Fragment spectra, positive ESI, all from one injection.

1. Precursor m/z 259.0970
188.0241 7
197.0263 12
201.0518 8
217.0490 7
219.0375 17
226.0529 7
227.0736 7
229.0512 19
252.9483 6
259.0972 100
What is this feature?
Ion formula C15H15O4+; adduct and structure open. RT 5.6 min.

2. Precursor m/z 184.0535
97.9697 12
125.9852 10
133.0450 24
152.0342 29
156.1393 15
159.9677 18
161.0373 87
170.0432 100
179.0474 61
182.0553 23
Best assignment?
No confident formula. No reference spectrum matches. RT 5.6 min.

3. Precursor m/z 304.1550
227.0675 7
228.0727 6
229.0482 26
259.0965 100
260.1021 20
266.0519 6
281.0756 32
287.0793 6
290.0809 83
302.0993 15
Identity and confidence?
Ion formula C17H22NO4+; adduct and structure open. This scan alone may not settle the call. Much of the strong signal is not assigned to this ion. RT 5.8 min.

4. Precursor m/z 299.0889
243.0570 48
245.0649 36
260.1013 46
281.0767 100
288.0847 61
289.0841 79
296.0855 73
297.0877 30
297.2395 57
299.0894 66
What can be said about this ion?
Best ion formula, uncertain: C15H16NaO5+. This scan alone may not settle the call. Much of the strong signal is not assigned to this ion. RT 5.8 min.

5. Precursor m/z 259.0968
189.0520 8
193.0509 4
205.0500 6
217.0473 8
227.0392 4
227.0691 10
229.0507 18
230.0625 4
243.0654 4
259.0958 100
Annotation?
Ion formula C15H15O4+; adduct and structure open. RT 5.7 min.

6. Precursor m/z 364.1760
175.0401 20 C10H7O3+ loss of C9H19NO3
203.0701 7 C12H11O3+ loss of C7H15NO3
217.0859 6 C13H13O3+ loss of C6H13NO3
227.0714 37
245.0809 100 C14H13O4+ loss of C5H13NO2
246.0836 7
329.1390 95 C19H21O5+ loss of H2O + NH3
330.1423 18
347.1501 72 C19H23O6+ loss of NH3
348.1512 8
Annotation?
Tentatively CC(C)CC(=O)OC1C(O)c2c(ccc3ccc(=O)oc23)OC1(C)C or a related isomer (C19H22O6, [M+NH4]+). Likely class: Coumarins and derivatives. RT 5.9 min.
Structure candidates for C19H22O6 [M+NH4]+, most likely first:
  0.34 CC(C)CC(=O)OC1C(O)c2c(ccc3ccc(=O)oc23)OC1(C)C
  0.08 CC(C)CC(=O)OC1c2c(ccc3ccc(=O)oc23)OC(C)(C)C1O
  0.06 CCC(C)C(=O)OC1C(O)c2c(ccc3ccc(=O)oc23)OC1(C)C
  0.03 CCC(C)C(=O)OC1c2c(ccc3ccc(=O)oc23)OC(C)(C)C1O
  0.49 other

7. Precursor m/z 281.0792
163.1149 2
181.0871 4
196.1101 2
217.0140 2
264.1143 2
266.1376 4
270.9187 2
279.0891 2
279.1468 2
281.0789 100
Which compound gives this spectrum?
Best ion formula, uncertain: C15H14NaO4+. This scan alone may not settle the call. RT 5.8 min.

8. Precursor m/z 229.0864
159.0454 3 C10H7O2+ loss of C4H6O
173.0602 2 C11H9O2+ loss of C3H4O
175.0394 12 C10H7O3+ loss of C4H6
187.0389 5 C11H7O3+ loss of C3H6
187.0769 1 C12H11O2+ loss of C2H2O
201.0574 1
211.0743 1
213.0542 3
214.0620 2
229.0866 100 C14H13O3+ precursor
What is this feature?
Ion C14H13O3+, likely [M+H]+ of C14H12O3; structure open. Likely class: Coumarins and derivatives. This scan alone may not settle the call. RT 5.9 min.
Structure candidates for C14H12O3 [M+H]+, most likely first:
  0.08 Seselin, CC1(C)C=Cc2c(ccc3ccc(=O)oc23)O1
  0.07 angenomalin, C=C(C)C1Cc2c(ccc3ccc(=O)oc23)O1
  0.85 other

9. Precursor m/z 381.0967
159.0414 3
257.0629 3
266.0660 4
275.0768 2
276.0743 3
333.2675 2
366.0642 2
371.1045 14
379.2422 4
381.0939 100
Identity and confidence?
Best ion formula, uncertain: C19H18NaO7+. This scan alone may not settle the call. RT 5.6 min.

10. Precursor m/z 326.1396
255.0508 9
270.0407 7
270.0779 100 C15H12NO4+ loss of C4H8
271.0810 7
281.0764 15
290.0815 14
322.1073 4
324.2451 6
326.1397 14 C19H20NO4+ precursor
What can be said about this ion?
Best ion formula, uncertain: C19H20NO4+. RT 6.2 min.
Structure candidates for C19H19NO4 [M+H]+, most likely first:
  0.19 Buxifoliadine C, COc1cc2[nH]c3c(O)cccc3c(=O)c2c(O)c1CC=C(C)C
  0.06 Junosine, CC(C)=CCc1c(O)cc2c(c1O)c(=O)c1cccc(O)c1n2C
  0.06 Glycocitrine-I, CC(C)=CCc1c(O)cc(O)c2c(=O)c3cccc(O)c3n(C)c12
  0.69 other

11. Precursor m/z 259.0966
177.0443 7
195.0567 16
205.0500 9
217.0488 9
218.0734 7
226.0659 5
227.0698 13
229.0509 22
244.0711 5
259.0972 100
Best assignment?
Ion formula C15H15O4+; adduct and structure open. RT 5.7 min.

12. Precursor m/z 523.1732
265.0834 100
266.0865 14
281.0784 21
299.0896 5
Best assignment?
Tentative formulas, best first: C22H32N2NaO9S+ (score 0.34, explains 100%). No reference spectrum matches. RT 6.1 min.

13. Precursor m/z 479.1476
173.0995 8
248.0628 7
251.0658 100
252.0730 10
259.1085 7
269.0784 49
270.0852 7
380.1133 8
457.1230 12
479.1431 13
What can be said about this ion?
Ion formula C28H24NaO6+; adduct and structure open. This scan alone may not settle the call. RT 6.0 min.

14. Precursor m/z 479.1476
152.0688 8
201.0456 7
229.0849 7 C12H14NaO3+
251.0689 100 C14H12NaO3+
252.0722 21
259.0991 15
269.0790 29 C14H14NaO4+
388.0204 16
466.1282 9
467.1332 12
What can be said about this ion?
Ion formula C28H24NaO6+; adduct and structure open. This scan alone may not settle the call. RT 6.0 min.

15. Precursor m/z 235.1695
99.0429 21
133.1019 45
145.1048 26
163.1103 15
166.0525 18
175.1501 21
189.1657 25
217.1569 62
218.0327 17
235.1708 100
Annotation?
Ion formula C15H23O2+; adduct and structure open. RT 5.7 min.

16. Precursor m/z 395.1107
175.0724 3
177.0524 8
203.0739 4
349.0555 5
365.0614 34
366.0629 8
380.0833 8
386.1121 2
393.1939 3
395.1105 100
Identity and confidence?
Ion C20H20NaO7+, likely [M+Na]+ of C20H20O7; structure open. RT 5.7 min.

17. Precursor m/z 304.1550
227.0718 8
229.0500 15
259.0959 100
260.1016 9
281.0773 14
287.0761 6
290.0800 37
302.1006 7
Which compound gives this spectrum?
Best ion formula, uncertain: C17H22NO4+. This scan alone may not settle the call. RT 5.8 min.

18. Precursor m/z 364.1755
85.0651 6 C5H9O+
175.0384 16
227.0709 48
228.0746 7
245.0816 94 C14H13O4+ loss of C5H13NO2
246.0859 14
329.1384 100 C19H21O5+ loss of H2O + NH3
330.1417 16
347.1491 77 C19H23O6+ loss of NH3
348.1536 14
Which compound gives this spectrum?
Tentatively CC(C)CC(=O)OC1C(O)c2c(ccc3ccc(=O)oc23)OC1(C)C or a related isomer (C19H22O6, [M+NH4]+). Likely class: Coumarins and derivatives. RT 5.9 min.
Structure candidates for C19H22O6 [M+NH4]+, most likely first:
  0.34 CC(C)CC(=O)OC1C(O)c2c(ccc3ccc(=O)oc23)OC1(C)C
  0.08 CC(C)CC(=O)OC1c2c(ccc3ccc(=O)oc23)OC(C)(C)C1O
  0.06 CCC(C)C(=O)OC1C(O)c2c(ccc3ccc(=O)oc23)OC1(C)C
  0.03 CCC(C)C(=O)OC1c2c(ccc3ccc(=O)oc23)OC(C)(C)C1O
  0.49 other

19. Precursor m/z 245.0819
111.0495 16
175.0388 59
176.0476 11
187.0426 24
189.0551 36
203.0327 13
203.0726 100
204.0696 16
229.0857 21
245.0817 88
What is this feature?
Best ion formula, uncertain: C14H13O4+. May be an in-source fragment. RT 5.9 min.

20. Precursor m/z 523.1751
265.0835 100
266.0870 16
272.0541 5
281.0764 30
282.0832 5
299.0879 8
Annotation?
Tentative formulas, best first: C24H31N2O9S+ (score 0.12, explains 93%). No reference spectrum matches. RT 6.1 min.

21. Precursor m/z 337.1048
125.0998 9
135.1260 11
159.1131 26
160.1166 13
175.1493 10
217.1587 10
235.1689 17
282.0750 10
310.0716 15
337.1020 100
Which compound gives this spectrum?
Low-mass fragments fit 159.1131 C7H15N2O2+. No confident formula. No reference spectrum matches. RT 6.2 min.

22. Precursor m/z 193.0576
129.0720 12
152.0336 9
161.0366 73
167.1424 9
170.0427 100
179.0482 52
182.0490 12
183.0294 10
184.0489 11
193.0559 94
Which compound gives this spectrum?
Reads as calcium adduct ion (CaC6H17O2S+). RT 5.5 min.

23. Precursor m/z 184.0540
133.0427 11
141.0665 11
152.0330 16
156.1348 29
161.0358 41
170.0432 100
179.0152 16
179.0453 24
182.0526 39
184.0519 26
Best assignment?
No confident formula. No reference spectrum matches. RT 5.5 min.

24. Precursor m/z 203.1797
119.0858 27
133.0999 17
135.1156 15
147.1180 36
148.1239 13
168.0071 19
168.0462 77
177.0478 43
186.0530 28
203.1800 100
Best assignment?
Best ion formula, uncertain: C15H23+. Much of the strong signal is not assigned to this ion. RT 6.2 min.

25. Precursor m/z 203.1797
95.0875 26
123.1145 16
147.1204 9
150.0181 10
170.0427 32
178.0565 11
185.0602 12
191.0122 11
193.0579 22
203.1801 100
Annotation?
Best ion formula, uncertain: C15H23+. Much of the strong signal is not assigned to this ion. RT 5.7 min.

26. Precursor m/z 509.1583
251.0670 39
252.0710 6
269.0787 11 C14H14NaO4+
281.0794 100 C15H14NaO4+
282.0831 10
299.0909 30 C15H16NaO5+
300.0944 4
322.1037 5
Identity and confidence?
Ion C29H26NaO7+, likely [M+Na]+ of C29H26O7; structure open. This scan alone may not settle the call. RT 5.9 min.

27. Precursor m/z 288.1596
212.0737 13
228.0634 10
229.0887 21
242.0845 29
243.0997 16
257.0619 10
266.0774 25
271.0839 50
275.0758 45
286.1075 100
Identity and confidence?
Ion formula C17H22NO3+; adduct and structure open. This scan alone may not settle the call. Much of the strong signal is not assigned to this ion. RT 6.2 min.

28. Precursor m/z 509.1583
231.0554 5
251.0694 28 C14H12NaO3+
252.0771 4
281.0790 100 C15H14NaO4+
282.0823 11
299.0878 32
300.0977 5
319.0439 4
Best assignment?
Ion C29H26NaO7+, likely [M+Na]+ of C29H26O7; structure open. This scan alone may not settle the call. RT 5.9 min.

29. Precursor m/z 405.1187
332.0504 5
347.0777 21 C17H15O8+ loss of C3H6O
357.0646 7
358.0651 4
373.0899 6
375.0717 18 C18H15O9+ loss of C2H6
376.0807 4 C18H16O9+•
390.0896 6
403.1354 6
405.1198 100 C20H21O9+ precursor
What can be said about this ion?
Ion C20H21O9+, likely [M+H]+ of C20H20O9; structure open. This scan alone may not settle the call. RT 6.0 min.
Structure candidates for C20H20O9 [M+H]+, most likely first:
  0.05 COc1cc(-c2oc3cc(O)c(OC)c(O)c3c(=O)c2OC)cc(OC)c1OC
  0.04 5,3'-Dihydroxy-3,6,7,4',5'-pentamethoxyflavone, COc1cc(-c2oc3cc(OC)c(OC)c(O)c3c(=O)c2OC)cc(O)c1OC
  0.03 5,4'-Dihydroxy-3,6,7,8,3'-pentamethoxyflavone, COc1cc(-c2oc3c(OC)c(OC)c(OC)c(O)c3c(=O)c2OC)ccc1O
  0.88 other

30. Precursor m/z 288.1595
189.0567 29
201.0529 13
213.0613 16
242.0823 7
243.1023 100 C15H15O3+ loss of C2H7N
244.0995 12
245.1040 8
265.0867 8
273.0636 8
279.0702 8
Identity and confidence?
Best ion formula, uncertain: C17H22NO3+. RT 6.1 min.

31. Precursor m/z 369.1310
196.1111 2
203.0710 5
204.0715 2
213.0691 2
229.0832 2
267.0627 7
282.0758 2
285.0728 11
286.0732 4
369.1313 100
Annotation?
Best ion formula, uncertain: C19H22NaO6+. RT 5.9 min.

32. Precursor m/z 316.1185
149.0599 4 C9H9O2+ loss of C8H9NO3
258.0766 9 C14H12NO4+ loss of C3H6O
272.0883 5
273.0790 4
282.0849 2
284.0530 3
286.0710 52 C15H12NO5+ loss of C2H6
287.0739 4
301.0938 7
316.1184 100 C17H18NO5+ precursor
Which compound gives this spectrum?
Ion C17H18NO5+, likely [M+H]+ of C17H17NO5; structure open. This scan alone may not settle the call. RT 6.1 min.

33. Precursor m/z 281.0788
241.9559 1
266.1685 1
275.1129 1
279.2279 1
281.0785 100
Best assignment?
Best ion formula, uncertain: C15H14NaO4+. RT 5.8 min.

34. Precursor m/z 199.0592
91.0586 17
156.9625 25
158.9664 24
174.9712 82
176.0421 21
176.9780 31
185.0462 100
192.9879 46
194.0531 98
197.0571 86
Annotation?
No confident formula. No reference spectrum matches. RT 5.8 min.

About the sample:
Species: Citrus sinensis
MS platform: maXis 4G
Preparation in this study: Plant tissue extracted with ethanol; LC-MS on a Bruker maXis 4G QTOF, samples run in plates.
Genotype: rootstock: Cleopatra Mandarin
Strain: Temple
Material: Budwood
Hlb disease rating: 4
Dataset: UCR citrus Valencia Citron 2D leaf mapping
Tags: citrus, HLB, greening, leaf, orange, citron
